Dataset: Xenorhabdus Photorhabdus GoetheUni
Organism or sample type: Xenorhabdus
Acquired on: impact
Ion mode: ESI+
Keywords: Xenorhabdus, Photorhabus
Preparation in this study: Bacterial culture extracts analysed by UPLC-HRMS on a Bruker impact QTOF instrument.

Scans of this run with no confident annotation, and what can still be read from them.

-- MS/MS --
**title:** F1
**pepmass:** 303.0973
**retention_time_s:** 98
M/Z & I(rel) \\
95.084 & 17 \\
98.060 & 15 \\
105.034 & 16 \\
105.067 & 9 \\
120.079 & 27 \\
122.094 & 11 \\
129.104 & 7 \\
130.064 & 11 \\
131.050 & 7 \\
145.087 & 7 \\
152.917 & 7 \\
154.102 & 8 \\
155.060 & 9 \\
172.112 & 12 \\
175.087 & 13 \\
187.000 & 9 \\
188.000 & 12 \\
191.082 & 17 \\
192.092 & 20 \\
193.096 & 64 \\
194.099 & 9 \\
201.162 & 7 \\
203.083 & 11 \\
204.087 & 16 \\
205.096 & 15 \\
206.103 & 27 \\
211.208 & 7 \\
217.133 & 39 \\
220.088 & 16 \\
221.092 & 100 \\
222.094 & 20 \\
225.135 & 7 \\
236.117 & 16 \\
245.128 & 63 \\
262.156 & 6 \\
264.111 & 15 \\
Ion formula probably C18H16NaO3+. Another ion of the same compound would help confirm this.

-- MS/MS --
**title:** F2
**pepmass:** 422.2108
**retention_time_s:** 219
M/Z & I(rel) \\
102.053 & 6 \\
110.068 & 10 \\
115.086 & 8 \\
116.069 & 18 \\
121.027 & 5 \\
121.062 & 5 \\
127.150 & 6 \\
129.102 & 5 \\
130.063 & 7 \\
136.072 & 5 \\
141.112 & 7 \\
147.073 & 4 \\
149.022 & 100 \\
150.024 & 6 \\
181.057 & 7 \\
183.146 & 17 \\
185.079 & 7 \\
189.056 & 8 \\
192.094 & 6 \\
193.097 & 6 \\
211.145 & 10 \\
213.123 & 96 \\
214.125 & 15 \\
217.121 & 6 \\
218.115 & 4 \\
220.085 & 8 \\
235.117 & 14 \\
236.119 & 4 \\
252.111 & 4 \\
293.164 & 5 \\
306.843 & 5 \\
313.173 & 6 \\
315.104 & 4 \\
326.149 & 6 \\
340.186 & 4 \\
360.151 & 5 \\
Ion formula probably C17H32N3O9+. The call may need more than this one scan.
Annotated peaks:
- 340.186: C16H26N3O5+ loss of CH6O4
- 326.149: C11H24N3O8+ loss of C6H8O
- 315.104: C14H19O8+ loss of C3H13N3O
- 313.173: C15H25N2O5+ loss of C2H7NO4
- 235.117: C10H19O6+ loss of C7H13N3O3
- 220.085: C14H10N3+
- 218.115: C13H16NO2+
- 217.121: C14H17O2+
- 211.145: C16H19+
- 193.097: C10H13N2O2+
- 192.094: C6H14N3O4+
- 185.079: C9H13O4+
- 183.146: C10H19N2O+
- 149.022: C8H5O3+
- 130.063: C9H8N+
- 121.027: C7H5O2+
- 116.069: C5H10NO2+
- 115.086: C5H11N2O+
- 102.053: C4H8NO2+

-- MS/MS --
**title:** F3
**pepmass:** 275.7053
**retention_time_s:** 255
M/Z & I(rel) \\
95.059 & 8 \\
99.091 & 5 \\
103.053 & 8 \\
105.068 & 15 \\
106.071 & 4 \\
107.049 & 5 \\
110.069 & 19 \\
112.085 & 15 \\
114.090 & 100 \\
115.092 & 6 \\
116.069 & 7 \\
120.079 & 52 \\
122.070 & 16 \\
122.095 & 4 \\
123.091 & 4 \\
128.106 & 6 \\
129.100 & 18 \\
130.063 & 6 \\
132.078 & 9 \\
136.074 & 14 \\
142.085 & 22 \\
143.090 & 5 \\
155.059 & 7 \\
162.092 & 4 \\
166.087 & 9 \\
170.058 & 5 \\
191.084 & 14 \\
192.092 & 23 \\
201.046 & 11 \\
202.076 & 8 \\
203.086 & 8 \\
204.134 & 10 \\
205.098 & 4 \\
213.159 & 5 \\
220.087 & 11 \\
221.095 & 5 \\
No confident formula. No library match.

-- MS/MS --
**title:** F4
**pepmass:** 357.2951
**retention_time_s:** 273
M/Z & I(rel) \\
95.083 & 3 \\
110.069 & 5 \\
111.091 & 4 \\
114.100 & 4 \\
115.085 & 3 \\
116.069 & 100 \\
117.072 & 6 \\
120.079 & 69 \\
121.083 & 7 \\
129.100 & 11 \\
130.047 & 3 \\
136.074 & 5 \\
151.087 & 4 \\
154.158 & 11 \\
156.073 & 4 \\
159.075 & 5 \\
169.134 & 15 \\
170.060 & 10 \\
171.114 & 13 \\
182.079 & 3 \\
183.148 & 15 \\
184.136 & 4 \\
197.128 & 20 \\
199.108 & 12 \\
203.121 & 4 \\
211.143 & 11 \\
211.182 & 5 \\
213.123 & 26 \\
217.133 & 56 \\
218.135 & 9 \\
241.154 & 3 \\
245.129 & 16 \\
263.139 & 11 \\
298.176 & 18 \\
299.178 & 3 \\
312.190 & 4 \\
Small ions: 154.158 C10H20N+, 116.069 C5H10NO2+. No confident formula. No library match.

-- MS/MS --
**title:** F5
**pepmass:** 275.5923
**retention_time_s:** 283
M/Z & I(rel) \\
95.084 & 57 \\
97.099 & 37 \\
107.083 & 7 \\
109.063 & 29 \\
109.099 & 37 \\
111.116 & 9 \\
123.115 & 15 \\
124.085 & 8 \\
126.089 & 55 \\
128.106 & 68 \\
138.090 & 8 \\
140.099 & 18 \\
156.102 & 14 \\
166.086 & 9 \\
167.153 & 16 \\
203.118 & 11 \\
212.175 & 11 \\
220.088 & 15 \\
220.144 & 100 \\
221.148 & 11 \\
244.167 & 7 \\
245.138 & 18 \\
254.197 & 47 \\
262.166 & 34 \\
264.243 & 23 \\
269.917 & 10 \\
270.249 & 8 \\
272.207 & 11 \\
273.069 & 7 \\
No confident formula. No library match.

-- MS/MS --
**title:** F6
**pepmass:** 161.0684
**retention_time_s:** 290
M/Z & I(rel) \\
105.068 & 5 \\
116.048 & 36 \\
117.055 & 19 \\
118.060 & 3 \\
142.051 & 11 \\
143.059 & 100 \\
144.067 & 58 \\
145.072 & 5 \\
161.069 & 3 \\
Ion formula probably C7H10N2NaO+. Another ion of the same compound would help confirm this.

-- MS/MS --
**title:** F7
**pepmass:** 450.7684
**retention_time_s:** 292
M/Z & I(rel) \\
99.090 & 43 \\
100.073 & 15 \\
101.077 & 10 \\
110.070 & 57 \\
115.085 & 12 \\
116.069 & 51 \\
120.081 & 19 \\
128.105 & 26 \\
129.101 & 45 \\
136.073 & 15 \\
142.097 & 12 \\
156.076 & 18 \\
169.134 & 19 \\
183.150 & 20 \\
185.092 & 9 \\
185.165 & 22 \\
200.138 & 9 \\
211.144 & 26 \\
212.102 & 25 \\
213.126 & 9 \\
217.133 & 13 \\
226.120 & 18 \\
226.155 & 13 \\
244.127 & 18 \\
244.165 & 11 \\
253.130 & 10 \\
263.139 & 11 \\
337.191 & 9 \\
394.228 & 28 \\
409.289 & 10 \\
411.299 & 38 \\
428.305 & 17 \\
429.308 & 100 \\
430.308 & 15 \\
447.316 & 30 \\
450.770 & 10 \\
Small ions: 116.069 C5H10NO2+, 115.085 C5H11N2O+, 99.090 C5H11N2+. No confident formula. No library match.

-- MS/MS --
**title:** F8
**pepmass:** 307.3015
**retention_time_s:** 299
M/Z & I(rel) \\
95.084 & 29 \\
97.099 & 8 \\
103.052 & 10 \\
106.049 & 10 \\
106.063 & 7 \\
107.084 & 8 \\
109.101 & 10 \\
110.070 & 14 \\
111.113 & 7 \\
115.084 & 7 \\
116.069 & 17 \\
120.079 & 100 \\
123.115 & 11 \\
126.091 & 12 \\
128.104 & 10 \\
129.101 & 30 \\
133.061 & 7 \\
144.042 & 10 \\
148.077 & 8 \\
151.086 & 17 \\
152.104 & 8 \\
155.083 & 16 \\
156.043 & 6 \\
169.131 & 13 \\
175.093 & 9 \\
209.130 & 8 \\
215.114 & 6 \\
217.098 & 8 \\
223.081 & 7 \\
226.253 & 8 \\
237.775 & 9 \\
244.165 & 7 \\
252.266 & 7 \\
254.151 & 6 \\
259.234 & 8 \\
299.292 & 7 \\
Small ions: 109.101 C8H13+, 97.099 C7H13+. No confident formula. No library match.

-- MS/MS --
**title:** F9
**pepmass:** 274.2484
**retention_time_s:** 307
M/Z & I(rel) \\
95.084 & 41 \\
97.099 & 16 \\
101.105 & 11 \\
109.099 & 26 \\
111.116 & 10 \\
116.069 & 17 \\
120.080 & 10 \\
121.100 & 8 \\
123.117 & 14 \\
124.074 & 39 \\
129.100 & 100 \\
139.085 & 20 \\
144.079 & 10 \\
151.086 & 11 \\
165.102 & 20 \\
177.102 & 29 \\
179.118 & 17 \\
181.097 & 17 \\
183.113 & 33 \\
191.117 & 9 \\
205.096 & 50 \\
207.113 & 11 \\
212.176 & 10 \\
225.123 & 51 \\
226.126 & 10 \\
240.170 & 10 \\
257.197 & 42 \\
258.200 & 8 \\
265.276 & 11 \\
Small ions: 123.117 C9H15+, 116.069 C5H10NO2+, 111.116 C8H15+, 101.105 C5H13N2+, 97.099 C7H13+. No confident formula. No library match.

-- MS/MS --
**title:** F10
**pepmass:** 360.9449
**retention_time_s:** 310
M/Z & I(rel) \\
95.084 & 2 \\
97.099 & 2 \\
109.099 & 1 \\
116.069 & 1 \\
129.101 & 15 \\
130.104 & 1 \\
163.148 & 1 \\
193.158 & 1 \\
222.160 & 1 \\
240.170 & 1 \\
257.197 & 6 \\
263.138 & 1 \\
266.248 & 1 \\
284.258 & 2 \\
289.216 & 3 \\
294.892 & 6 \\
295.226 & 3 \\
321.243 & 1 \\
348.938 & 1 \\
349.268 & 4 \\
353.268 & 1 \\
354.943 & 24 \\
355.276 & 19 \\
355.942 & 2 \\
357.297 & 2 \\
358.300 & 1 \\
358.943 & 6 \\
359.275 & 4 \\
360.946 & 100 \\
Small ions: 97.099 C7H13+. No confident formula. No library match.

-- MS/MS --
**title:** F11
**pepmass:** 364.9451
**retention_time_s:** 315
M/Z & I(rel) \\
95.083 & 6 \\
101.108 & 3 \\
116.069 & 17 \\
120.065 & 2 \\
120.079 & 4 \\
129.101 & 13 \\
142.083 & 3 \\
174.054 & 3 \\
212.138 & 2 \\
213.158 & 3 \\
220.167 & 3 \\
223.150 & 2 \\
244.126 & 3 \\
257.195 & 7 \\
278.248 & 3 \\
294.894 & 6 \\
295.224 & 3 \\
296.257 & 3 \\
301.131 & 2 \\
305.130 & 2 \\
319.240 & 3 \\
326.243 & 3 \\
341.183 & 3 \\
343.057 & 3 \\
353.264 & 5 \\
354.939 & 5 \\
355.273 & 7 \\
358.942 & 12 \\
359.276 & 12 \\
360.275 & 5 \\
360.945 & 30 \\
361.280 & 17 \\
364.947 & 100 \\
Small ions: 116.069 C5H10NO2+, 101.108 C5H13N2+. No confident formula. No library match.

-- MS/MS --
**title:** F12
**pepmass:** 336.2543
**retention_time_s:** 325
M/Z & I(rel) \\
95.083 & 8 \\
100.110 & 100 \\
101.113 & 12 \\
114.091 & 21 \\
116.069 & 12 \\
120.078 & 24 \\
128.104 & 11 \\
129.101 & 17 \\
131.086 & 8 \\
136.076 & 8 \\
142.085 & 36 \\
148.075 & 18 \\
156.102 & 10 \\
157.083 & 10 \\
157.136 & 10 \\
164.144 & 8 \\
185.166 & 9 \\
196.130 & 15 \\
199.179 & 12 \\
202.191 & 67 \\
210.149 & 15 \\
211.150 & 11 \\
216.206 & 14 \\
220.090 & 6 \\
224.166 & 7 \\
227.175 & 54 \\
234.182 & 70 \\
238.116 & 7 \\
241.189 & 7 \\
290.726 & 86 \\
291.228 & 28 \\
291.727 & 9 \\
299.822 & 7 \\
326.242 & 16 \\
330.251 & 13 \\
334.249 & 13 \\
[M+H]+ of C20H33NO3; best candidate, uncertain: Oxeladin, CCN(CC)CCOCCOC(=O)C(CC)(CC)c1ccccc1.
Annotated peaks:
- 291.228: C19H31O2+ loss of CH3NO
- 234.182: C15H24NO+ loss of C5H10O2
- 227.175: C17H23+ loss of C3H11NO3
- 210.149: C12H20NO2+ loss of C8H14O
- 196.130: C11H18NO2+ loss of C9H16O
- 157.083: C8H13O3+ loss of C12H21N
- 156.102: C8H14NO2+ loss of C12H20O
- 148.075: C9H10NO+ loss of C11H24O2
- 142.085: C7H12NO2+ loss of C13H22O
- 136.076: C8H10NO+
- 131.086: C10H11+
- 128.104: C7H14NO+
- 120.078: C8H10N+
- 116.069: C5H10NO2+
- 114.091: C6H12NO+
- 100.110: C6H14N+
- 95.083: C7H11+
Chance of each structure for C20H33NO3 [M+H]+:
- Oxeladin, CCN(CC)CCOCCOC(=O)C(CC)(CC)c1ccccc1 (0.61)
- other (0.39)

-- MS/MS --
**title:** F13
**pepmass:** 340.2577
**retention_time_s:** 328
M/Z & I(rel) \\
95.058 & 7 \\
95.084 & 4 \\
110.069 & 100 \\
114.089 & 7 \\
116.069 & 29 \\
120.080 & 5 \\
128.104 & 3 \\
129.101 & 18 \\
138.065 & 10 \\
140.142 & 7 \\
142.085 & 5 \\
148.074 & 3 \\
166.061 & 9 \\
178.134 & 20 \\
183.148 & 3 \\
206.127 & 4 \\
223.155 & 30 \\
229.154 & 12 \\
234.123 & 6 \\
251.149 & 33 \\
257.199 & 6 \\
Small ions: 140.142 C9H18N+, 116.069 C5H10NO2+. Tentative formulas, best first: C18H34N3O3+ (score 0.25, explains 97%). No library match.

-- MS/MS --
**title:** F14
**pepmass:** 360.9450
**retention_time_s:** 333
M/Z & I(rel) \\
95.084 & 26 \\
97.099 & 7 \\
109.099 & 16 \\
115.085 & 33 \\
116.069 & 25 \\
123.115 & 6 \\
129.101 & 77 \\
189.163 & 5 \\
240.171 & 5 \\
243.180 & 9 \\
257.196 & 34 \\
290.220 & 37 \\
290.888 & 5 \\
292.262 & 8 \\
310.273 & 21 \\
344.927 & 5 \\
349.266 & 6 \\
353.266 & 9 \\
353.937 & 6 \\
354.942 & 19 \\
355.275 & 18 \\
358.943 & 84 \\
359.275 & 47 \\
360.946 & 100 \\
Small ions: 116.069 C5H10NO2+, 115.085 C5H11N2O+, 97.099 C7H13+. No confident formula. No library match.

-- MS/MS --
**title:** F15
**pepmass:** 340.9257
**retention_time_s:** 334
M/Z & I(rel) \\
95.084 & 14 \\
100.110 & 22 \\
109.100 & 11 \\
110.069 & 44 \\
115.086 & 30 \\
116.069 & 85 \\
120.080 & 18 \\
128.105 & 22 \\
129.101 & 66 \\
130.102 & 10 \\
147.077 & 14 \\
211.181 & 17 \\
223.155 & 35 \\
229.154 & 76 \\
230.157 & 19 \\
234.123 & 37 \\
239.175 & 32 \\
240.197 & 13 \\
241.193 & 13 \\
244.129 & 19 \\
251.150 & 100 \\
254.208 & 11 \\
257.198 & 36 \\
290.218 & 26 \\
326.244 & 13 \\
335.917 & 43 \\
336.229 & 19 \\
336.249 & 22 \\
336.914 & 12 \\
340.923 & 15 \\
Small ions: 116.069 C5H10NO2+, 115.086 C5H11N2O+, 100.110 C6H14N+. No confident formula. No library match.

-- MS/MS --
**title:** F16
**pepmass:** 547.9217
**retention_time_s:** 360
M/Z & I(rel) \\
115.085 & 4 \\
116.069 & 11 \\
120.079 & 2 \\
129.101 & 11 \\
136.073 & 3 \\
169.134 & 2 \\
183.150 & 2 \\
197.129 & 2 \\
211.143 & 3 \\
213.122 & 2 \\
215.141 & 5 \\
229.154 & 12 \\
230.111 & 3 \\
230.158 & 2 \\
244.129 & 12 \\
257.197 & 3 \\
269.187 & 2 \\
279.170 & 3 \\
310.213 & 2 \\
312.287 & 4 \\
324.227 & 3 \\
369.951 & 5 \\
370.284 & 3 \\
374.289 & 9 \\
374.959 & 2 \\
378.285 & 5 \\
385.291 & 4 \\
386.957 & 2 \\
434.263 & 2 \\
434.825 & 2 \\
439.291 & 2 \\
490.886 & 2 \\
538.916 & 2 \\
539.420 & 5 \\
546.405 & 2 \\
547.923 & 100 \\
Small ions: 116.069 C5H10NO2+, 115.085 C5H11N2O+. No confident formula. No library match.
